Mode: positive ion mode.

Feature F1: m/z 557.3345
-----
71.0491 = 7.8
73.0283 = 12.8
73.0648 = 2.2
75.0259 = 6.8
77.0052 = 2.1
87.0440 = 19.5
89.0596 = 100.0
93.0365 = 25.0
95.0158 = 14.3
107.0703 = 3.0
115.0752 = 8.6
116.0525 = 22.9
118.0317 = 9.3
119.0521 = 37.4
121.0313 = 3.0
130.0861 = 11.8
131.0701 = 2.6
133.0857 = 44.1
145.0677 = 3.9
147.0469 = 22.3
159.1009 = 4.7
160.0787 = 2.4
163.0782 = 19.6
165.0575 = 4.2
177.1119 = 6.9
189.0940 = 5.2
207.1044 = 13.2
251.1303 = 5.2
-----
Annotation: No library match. No confident formula. Small ions: 130.0861 C6H12NO2+, 115.0752 C6H11O2+, 89.0596 C4H9O2+, 87.0440 C4H7O2+, 73.0283 C3H5O2+, 71.0491 C4H7O+. Possible markers: 89.0596 (polyethylene glycol unit). Observed at 10.1 min.

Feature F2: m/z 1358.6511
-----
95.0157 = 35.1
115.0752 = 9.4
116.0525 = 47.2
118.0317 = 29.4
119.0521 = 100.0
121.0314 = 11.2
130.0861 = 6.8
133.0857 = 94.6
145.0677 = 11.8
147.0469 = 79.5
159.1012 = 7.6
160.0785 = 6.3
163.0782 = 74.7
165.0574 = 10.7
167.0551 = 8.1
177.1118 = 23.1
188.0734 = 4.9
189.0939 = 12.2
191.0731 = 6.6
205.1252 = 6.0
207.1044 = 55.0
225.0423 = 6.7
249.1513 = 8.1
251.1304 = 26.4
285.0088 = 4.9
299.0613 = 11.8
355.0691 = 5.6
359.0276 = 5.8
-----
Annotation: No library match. No confident formula. Small ions: 159.1012 C8H15O3+, 130.0861 C6H12NO2+, 115.0752 C6H11O2+. Observed at 10.2 min.

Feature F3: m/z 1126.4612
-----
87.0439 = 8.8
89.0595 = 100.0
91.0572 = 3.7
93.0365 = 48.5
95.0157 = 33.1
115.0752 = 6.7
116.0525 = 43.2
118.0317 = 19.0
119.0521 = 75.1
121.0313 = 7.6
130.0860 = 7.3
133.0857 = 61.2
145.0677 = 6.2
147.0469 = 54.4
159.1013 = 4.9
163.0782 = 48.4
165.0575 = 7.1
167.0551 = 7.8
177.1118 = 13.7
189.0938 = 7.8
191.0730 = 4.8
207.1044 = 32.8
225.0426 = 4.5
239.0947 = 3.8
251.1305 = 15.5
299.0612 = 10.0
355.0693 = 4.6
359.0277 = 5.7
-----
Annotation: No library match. No confident formula. Small ions: 130.0860 C6H12NO2+, 115.0752 C6H11O2+, 89.0595 C4H9O2+, 87.0439 C4H7O2+. Possible markers: 89.0595 (polyethylene glycol unit). Observed at 10.3 min.

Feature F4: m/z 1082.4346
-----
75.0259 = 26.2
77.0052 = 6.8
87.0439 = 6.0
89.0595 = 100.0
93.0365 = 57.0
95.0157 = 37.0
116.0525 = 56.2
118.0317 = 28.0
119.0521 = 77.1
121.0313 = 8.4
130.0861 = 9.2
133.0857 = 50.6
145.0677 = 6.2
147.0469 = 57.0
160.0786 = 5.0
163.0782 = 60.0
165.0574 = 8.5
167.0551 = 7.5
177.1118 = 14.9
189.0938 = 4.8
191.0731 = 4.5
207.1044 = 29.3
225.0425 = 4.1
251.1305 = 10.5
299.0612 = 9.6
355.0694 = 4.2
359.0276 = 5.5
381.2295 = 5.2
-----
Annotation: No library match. No confident formula. Small ions: 130.0861 C6H12NO2+, 89.0595 C4H9O2+, 87.0439 C4H7O2+. Possible markers: 89.0595 (polyethylene glycol unit). Observed at 10.3 min.

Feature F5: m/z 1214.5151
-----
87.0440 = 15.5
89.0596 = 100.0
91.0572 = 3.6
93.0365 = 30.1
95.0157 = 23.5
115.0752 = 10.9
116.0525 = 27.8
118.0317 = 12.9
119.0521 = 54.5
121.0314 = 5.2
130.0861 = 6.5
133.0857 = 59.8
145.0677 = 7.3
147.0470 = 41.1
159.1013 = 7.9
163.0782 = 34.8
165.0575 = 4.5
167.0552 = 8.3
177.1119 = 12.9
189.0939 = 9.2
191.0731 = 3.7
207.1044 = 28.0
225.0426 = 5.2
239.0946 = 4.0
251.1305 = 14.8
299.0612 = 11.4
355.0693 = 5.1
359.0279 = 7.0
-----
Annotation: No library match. No confident formula. Small ions: 159.1013 C8H15O3+, 130.0861 C6H12NO2+, 115.0752 C6H11O2+, 89.0596 C4H9O2+, 87.0440 C4H7O2+. Possible markers: 89.0596 (polyethylene glycol unit). Observed at 10.2 min.

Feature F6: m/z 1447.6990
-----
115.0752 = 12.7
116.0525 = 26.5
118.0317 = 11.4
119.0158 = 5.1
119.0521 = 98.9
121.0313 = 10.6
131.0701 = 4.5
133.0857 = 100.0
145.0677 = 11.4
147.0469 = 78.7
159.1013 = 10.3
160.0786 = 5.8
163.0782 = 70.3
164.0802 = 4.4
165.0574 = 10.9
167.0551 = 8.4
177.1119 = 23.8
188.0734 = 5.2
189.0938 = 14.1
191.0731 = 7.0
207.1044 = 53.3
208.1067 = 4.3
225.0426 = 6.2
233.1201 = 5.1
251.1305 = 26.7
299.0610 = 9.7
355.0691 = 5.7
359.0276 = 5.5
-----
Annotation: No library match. No confident formula. Small ions: 159.1013 C8H15O3+, 115.0752 C6H11O2+. Observed at 10.2 min.

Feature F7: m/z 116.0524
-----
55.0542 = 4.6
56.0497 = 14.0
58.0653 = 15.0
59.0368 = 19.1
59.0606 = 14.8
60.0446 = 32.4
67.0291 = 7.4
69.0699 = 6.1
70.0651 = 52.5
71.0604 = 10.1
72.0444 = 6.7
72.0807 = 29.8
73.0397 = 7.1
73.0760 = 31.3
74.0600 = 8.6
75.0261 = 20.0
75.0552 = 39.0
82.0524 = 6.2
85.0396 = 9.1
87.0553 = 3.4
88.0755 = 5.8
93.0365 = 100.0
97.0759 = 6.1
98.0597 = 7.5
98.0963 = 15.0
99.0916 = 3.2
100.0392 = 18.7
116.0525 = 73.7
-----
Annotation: Tentative composition C5H10NS+. The call may need more than this one scan. Observed at 10.1 min.

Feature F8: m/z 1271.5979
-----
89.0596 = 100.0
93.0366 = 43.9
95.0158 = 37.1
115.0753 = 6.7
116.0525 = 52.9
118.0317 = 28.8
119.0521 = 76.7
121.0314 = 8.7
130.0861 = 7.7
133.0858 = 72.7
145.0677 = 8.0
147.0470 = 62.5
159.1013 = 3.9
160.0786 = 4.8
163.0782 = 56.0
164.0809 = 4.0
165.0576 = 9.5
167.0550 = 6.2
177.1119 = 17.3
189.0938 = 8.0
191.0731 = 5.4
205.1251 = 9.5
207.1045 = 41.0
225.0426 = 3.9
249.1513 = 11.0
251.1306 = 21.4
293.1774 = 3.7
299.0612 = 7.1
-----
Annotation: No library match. No confident formula. Small ions: 130.0861 C6H12NO2+, 115.0753 C6H11O2+, 89.0596 C4H9O2+. Possible markers: 89.0596 (polyethylene glycol unit). Observed at 10.2 min.

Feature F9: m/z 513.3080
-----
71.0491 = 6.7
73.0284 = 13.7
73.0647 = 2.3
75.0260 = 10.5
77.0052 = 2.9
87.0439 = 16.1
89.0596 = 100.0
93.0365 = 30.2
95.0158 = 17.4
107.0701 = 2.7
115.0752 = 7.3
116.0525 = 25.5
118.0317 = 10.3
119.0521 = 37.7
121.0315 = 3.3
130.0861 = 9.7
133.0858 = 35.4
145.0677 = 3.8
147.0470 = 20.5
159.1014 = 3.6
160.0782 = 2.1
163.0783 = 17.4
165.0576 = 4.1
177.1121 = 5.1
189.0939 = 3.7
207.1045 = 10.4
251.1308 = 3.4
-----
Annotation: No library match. Ranked ion formulas (unconfirmed): C24H49O9S+ (86% of fragment height). Small ions: 130.0861 C6H12NO2+, 115.0752 C6H11O2+, 89.0596 C4H9O2+, 87.0439 C4H7O2+, 73.0284 C3H5O2+, 71.0491 C4H7O+. Possible markers: 89.0596 (polyethylene glycol unit). Observed at 10.1 min.

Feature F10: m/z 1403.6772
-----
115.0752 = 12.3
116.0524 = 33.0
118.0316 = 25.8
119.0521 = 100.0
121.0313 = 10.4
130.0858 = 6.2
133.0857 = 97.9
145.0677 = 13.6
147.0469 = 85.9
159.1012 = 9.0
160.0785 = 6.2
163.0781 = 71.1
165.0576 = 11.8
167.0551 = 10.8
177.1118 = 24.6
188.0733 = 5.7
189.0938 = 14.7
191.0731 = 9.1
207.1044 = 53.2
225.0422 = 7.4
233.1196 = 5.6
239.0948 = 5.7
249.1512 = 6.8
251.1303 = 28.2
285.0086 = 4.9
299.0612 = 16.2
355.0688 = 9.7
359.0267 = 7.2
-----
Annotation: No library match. No confident formula. Small ions: 159.1012 C8H15O3+, 130.0858 C6H12NO2+, 115.0752 C6H11O2+. Observed at 10.2 min.

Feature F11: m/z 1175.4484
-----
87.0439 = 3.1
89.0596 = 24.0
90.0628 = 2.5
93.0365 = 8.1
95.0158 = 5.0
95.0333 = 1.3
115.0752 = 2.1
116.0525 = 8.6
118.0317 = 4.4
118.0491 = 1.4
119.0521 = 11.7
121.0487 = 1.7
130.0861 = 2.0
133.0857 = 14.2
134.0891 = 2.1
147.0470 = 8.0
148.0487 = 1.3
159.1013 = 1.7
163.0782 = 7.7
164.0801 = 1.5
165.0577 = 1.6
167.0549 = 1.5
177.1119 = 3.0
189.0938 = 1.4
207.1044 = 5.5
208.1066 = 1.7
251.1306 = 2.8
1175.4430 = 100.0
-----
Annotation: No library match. No confident formula. Small ions: 159.1013 C8H15O3+, 130.0861 C6H12NO2+, 115.0752 C6H11O2+, 89.0596 C4H9O2+, 87.0439 C4H7O2+. Possible markers: 89.0596 (polyethylene glycol unit). Observed at 10.3 min.

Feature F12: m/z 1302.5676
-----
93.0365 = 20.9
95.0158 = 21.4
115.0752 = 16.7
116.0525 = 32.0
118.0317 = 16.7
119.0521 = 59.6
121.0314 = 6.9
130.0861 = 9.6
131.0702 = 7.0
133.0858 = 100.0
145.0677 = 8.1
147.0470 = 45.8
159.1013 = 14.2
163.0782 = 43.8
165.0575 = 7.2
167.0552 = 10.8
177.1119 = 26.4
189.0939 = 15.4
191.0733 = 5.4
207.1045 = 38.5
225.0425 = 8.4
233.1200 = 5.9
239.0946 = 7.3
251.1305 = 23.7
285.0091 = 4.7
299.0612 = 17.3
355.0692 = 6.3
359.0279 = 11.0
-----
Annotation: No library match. No confident formula. Small ions: 159.1013 C8H15O3+, 131.0702 C6H11O3+, 130.0861 C6H12NO2+, 115.0752 C6H11O2+. Observed at 10.2 min.

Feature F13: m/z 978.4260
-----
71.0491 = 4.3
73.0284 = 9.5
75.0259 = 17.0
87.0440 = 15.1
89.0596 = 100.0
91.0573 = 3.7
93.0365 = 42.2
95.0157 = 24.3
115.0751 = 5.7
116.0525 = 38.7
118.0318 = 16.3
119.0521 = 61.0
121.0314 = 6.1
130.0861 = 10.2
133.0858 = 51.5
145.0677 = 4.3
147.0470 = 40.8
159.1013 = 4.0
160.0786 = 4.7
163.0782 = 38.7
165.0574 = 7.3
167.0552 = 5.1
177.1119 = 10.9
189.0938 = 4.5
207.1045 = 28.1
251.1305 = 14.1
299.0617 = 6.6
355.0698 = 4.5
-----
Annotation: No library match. No confident formula. Small ions: 130.0861 C6H12NO2+, 115.0751 C6H11O2+, 89.0596 C4H9O2+, 87.0440 C4H7O2+, 73.0284 C3H5O2+. Possible markers: 89.0596 (polyethylene glycol unit). Observed at 10.1 min.

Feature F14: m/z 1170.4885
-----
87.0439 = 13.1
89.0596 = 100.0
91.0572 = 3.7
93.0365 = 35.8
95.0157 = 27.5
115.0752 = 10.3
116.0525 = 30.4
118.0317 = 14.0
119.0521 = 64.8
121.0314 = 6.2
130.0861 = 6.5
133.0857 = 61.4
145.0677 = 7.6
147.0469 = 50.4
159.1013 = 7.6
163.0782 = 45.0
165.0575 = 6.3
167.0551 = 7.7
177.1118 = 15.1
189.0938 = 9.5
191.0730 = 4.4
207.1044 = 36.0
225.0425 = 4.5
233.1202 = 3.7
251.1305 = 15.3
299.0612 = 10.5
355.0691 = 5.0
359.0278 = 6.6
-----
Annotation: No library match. No confident formula. Small ions: 159.1013 C8H15O3+, 130.0861 C6H12NO2+, 115.0752 C6H11O2+, 89.0596 C4H9O2+, 87.0439 C4H7O2+. Possible markers: 89.0596 (polyethylene glycol unit). Observed at 10.3 min.

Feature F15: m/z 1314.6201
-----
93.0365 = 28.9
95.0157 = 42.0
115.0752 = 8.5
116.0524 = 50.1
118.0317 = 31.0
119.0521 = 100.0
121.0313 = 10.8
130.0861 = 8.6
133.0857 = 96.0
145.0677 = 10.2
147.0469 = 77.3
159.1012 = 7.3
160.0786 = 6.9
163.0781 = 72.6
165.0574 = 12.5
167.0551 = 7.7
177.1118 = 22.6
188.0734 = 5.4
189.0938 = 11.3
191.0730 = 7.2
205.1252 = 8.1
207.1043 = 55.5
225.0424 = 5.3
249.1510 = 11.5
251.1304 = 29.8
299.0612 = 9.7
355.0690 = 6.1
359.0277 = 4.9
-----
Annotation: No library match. No confident formula. Small ions: 159.1012 C8H15O3+, 130.0861 C6H12NO2+, 115.0752 C6H11O2+. Observed at 10.2 min.

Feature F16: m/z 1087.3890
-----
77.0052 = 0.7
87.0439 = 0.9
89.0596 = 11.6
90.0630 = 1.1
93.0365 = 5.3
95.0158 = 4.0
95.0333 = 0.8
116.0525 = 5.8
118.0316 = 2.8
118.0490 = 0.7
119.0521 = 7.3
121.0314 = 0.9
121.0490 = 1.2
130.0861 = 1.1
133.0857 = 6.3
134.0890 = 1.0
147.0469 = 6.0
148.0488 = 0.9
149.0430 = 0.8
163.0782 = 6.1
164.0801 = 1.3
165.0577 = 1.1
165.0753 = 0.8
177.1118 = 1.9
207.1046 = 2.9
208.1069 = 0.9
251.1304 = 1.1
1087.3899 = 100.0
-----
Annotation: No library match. No confident formula. Small ions: 130.0861 C6H12NO2+, 89.0596 C4H9O2+, 87.0439 C4H7O2+. Possible markers: 89.0596 (polyethylene glycol unit). Observed at 10.3 min.

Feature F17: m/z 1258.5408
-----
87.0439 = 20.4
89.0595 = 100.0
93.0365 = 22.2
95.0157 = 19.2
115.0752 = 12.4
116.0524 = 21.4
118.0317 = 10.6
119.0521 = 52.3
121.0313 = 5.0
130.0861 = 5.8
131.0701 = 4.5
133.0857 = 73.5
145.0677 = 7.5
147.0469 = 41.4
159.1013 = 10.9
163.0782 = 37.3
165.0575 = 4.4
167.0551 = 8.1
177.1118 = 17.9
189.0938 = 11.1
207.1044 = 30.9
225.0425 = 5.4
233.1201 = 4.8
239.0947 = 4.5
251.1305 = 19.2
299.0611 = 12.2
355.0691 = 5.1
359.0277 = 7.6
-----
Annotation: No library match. No confident formula. Small ions: 159.1013 C8H15O3+, 130.0861 C6H12NO2+, 115.0752 C6H11O2+, 89.0595 C4H9O2+, 87.0439 C4H7O2+. Possible markers: 89.0595 (polyethylene glycol unit). Observed at 10.2 min.

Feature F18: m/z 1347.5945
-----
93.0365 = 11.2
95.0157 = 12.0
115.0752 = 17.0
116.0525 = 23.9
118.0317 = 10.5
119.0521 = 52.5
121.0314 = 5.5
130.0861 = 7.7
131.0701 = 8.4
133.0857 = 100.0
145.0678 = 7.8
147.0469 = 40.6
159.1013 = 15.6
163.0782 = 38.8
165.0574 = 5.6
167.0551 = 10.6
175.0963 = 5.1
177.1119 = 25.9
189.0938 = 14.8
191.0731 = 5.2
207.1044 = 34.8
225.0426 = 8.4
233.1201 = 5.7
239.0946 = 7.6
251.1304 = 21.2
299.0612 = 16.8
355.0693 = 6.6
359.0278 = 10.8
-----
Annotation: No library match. No confident formula. Small ions: 159.1013 C8H15O3+, 131.0701 C6H11O3+, 130.0861 C6H12NO2+, 115.0752 C6H11O2+. Observed at 10.2 min.

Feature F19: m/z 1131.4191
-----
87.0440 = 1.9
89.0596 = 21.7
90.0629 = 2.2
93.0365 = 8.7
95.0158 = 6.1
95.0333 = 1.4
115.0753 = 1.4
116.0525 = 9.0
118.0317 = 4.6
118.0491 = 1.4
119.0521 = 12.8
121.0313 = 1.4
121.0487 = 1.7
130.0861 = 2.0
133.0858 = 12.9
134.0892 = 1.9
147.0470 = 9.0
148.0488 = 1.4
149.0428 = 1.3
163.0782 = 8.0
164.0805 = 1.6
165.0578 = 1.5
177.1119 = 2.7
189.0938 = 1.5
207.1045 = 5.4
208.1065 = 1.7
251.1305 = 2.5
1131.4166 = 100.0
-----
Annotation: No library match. No confident formula. Small ions: 130.0861 C6H12NO2+, 115.0753 C6H11O2+, 89.0596 C4H9O2+, 87.0440 C4H7O2+. Possible markers: 89.0596 (polyethylene glycol unit). Observed at 10.3 min.

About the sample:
Source given for the study: built environment
Instrument: Q Exactive
Preparation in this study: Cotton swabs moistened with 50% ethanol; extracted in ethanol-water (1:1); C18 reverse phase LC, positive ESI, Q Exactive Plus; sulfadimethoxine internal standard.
Extract: 50% ethanol
Surface location: building_door_handle
Material: metal surface swab
Setting: research building
Method: C18 positive ESI Q Exactive Plus
Dataset: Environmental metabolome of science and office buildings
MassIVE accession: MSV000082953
